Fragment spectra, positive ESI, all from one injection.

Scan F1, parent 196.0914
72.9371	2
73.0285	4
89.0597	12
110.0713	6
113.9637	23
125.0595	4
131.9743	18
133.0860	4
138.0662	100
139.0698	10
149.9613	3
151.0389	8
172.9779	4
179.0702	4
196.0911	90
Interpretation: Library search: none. No confident formula. Small ions: 110.0713 C5H8N3+. Retention time: 2.1 min.

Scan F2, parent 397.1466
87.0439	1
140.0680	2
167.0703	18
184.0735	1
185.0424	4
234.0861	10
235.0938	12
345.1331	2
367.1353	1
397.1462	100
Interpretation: Fragment formulas: 235.0938 C11H16NaO4+, 185.0424 C6H10NaO5+, 167.0703 C9H11O3+. Tentatively Dihydrosyringin, COc1cc(CCCO)cc(OC)c1OC1OC(CO)C(O)C(O)C1O or a related isomer (C17H26O9, [M+Na]+). Retention time: 2.1 min.
Structure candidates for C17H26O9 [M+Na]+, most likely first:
  Dihydrosyringin, COc1cc(CCCO)cc(OC)c1OC1OC(CO)C(O)C(O)C1O, p=0.41
  none of these, p=0.59

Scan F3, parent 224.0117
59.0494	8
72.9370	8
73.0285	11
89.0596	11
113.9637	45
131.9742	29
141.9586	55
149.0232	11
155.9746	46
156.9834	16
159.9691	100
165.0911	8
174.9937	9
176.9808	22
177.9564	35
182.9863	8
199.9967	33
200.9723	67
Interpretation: Reads as iron adduct ion (FeC7H10N3O2+). This scan alone may not settle the call. Retention time: 2.1 min.

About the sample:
Instrument: Q Exactive
Run type: pooled QC
Method: C18 positive ESI Q Exactive Plus
Title: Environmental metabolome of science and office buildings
Tags: built environment
